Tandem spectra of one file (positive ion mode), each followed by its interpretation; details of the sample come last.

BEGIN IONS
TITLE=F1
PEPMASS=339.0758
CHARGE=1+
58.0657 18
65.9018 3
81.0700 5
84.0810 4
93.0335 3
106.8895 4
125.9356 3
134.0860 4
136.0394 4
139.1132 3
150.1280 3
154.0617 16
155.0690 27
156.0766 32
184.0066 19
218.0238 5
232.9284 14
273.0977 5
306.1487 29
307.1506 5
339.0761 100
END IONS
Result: [M+H]+ of C13H14N4O5S; a weak lead is COc1cc(NS(=O)(=O)c2ccc(NC=O)cc2)nc(OC)n1 or something close to it. Class: Benzene and substituted derivatives. (p = 0.52). Retention 3.1 min.
Ranked candidates for C13H14N4O5S [M+H]+: COc1cc(NS(=O)(=O)c2ccc(NC=O)cc2)nc(OC)n1: 0.41; COc1cc(OC)nc(NS(=O)(=O)c2ccc(NC=O)cc2)n1 (in silico): 0.08; not listed: 0.51

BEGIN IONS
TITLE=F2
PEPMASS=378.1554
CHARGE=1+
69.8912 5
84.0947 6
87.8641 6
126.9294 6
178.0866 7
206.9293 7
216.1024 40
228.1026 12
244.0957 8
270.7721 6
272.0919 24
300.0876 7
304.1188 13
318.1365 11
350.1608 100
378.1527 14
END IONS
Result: Likely formula C19H23NO7 ([M+H]+, ion C19H24NO7+). (p = 0.86). Retention 3.1 min.

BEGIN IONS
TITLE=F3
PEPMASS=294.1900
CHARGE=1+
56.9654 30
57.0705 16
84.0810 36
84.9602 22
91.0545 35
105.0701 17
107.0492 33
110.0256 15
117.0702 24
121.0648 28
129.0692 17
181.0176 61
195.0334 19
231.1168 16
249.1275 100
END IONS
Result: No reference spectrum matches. No formula scored well. Small ions: 107.0492 C7H7O+, 91.0545 C7H7+, 84.0810 C5H10N+. Retention 3.3 min.

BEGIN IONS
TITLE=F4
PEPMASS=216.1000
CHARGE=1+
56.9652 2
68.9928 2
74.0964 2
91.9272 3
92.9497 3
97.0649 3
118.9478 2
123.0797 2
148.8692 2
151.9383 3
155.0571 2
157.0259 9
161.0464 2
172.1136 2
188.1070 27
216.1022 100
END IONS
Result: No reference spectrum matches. No formula scored well. Mass differences fit C3H9N to 157.0259. Small ions: 97.0649 C6H9O+, 74.0964 C4H12N+. Retention 3.3 min.

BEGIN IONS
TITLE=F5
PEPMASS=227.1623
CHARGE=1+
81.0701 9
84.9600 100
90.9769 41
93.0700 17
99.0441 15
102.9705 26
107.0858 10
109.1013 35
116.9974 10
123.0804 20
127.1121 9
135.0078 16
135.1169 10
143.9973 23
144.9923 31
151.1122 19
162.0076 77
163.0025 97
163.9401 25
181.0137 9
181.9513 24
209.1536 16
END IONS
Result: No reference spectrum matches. No formula scored well. Small ions: 151.1122 C10H15O+, 123.0804 C8H11O+, 109.1013 C8H13+. Retention 3.4 min.

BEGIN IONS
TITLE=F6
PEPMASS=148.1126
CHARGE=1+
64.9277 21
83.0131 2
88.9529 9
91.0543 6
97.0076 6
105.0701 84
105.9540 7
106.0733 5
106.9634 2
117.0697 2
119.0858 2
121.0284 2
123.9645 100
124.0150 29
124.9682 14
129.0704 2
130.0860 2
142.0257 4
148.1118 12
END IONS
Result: Ion formula probably C10H14N+. This spectrum alone may not be enough to confirm it. Much of the strong signal is not assigned to this ion. Retention 3.4 min.

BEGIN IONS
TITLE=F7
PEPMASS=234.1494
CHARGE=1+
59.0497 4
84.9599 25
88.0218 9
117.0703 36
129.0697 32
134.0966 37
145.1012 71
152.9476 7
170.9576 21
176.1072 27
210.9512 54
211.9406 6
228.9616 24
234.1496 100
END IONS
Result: Ion formula probably C14H20NO2+. (p = 0.89). Retention 3.5 min.

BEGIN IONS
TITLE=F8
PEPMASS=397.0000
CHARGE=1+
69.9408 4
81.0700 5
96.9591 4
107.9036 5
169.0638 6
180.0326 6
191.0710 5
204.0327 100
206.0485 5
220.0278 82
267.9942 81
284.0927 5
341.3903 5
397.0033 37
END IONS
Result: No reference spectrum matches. Tentative formulas, best first: C13H10N4O7PS+ 0.13; C11H13N2O10S2+ 0.11. Small ions: 81.0700 C6H9+. Retention 3.6 min.

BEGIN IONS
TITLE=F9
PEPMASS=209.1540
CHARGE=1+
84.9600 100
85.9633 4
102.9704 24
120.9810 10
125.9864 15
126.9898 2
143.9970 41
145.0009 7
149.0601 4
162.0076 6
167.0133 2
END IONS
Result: The ion is C13H21O2+. This scan alone may not settle the call. Much of the strong signal is not assigned to this ion. Retention 3.6 min.

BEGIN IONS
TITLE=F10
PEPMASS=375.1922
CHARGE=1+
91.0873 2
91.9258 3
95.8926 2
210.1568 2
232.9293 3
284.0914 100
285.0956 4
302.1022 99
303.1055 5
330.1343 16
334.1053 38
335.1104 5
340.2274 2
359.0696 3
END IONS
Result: Main product ions: 330.1343 C18H20NO5+, 302.1022 C16H16NO5+. Ion formula probably C20H27N2O5+. Much of the strong signal is not assigned to this ion. Retention 3.7 min.

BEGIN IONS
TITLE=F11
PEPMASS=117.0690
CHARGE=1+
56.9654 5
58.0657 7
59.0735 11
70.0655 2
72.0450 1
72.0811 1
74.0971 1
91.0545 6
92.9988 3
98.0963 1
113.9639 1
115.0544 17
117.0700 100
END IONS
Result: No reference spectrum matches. No formula scored well. Small ions: 115.0544 C9H7+, 91.0545 C7H7+. Retention 3.8 min.

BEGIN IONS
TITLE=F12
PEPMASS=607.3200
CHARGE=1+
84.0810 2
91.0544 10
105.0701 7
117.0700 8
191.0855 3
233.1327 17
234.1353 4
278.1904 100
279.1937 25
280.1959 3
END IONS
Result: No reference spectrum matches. No formula scored well. Small ions: 117.0700 C9H9+, 105.0701 C8H9+, 91.0544 C7H7+. Retention 3.8 min.

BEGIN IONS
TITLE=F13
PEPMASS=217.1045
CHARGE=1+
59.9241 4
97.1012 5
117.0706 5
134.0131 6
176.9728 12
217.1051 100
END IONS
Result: Ion formula probably C14H17S+. This ion alone may not settle the call. Retention 3.9 min.

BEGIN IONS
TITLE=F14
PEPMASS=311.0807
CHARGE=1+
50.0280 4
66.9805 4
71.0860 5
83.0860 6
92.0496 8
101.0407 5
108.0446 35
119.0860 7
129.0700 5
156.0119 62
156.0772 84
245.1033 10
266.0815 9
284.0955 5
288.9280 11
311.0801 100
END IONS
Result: Fragments: 156.0772 C6H10N3O2+, 156.0119 C6H6NO2S+, 108.0446 C6H6NO+. Likely Sulfadimethoxine, COc1cc(NS(=O)(=O)c2ccc(N)cc2)nc(OC)n1 (C12H14N4O4S, [M+H]+). Class: Benzene and substituted derivatives. (p = 0.75). Retention 4.1 min.
Ranked candidates for C12H14N4O4S [M+H]+: Sulfadimethoxine, COc1cc(NS(=O)(=O)c2ccc(N)cc2)nc(OC)n1: 0.75; sulphamoprine, COc1cc(OC)nc(NS(=O)(=O)c2ccc(N)cc2)n1: 0.09; Sulfadoxine, COc1ncnc(NS(=O)(=O)c2ccc(N)cc2)c1OC: 0.05; not listed: 0.11

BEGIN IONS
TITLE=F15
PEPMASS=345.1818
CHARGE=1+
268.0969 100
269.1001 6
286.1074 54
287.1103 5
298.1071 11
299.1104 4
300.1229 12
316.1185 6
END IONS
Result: Ion formula probably C19H25N2O4+. (p = 0.77). Retention 4.3 min.
Ranked candidates for C19H21NO4 [M+NH4]+: CCCOC(=O)c1cccc(N2C(=O)C3C4CCC(C4)C3C2=O)c1: 0.12; CC(C)OC(=O)c1cccc(N2C(=O)C3C4CCC(C4)C3C2=O)c1: 0.08; CC(C)OC(=O)c1cc2cc3c4c(c2oc1=O)CCCN4CCC3: 0.04; not listed: 0.76

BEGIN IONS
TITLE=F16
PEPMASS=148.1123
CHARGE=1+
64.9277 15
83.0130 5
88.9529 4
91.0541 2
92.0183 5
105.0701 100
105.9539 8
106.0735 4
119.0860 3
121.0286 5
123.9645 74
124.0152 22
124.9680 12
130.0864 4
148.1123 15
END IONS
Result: Ion formula probably C10H14N+. This spectrum alone may not be enough to confirm it. Much of the strong signal is not assigned to this ion. Retention 4.3 min.

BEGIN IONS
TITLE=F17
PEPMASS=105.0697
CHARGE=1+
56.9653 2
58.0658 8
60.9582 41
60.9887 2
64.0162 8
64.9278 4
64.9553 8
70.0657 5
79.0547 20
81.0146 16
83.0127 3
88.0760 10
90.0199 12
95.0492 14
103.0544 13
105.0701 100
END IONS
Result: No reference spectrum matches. No formula scored well. Small ions: 103.0544 C8H7+, 79.0547 C6H7+. Retention 4.4 min.

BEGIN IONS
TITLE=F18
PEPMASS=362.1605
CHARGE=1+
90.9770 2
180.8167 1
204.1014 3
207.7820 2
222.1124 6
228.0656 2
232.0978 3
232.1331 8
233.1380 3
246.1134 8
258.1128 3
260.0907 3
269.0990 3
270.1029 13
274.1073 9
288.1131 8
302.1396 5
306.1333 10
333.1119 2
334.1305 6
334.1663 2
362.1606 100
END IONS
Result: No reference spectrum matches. No formula scored well. Mass differences fit CO to 334.1663, C2H4 to 334.1305, C2H4O2 to 302.1396. Retention 4.6 min.

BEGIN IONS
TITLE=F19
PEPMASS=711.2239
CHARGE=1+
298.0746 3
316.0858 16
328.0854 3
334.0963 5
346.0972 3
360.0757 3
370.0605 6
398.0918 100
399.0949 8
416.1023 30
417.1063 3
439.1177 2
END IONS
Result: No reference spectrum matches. Tentative formulas, best first: C31H39N2O17+ 0.12. Retention 4.7 min.

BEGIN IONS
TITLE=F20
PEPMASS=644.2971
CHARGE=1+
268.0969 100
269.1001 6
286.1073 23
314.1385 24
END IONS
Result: Ion formula probably C36H42N3O8+. This ion alone may not settle the call. (p = 0.87). Retention 4.7 min.

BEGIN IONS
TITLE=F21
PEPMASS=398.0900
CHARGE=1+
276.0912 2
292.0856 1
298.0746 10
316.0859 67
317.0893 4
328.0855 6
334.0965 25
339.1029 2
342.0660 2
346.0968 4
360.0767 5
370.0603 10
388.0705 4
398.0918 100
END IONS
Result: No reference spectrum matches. Tentative formulas, best first: C17H20NO8S+ 0.88. If C17H20NO8S+: main product ions: 370.0603 C15H16NO8S+, 316.0859 C13H18NO6S+. Mass differences fit C2H4 to 370.0603. Retention 4.7 min.

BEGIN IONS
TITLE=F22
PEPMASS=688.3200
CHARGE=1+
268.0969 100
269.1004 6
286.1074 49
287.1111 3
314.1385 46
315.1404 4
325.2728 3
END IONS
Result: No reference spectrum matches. Tentative formulas, best first: C36H47N3NaO9+ 0.25. Retention 4.7 min.

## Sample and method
Species: Homo sapiens
MS platform: Q Exactive
Study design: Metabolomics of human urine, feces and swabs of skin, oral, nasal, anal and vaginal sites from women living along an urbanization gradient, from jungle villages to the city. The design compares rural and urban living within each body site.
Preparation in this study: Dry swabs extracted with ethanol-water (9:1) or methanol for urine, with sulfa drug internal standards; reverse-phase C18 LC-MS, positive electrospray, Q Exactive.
Method: C18 positive ESI, Q Exactive
Study: Amerindians UrbanizationGradient
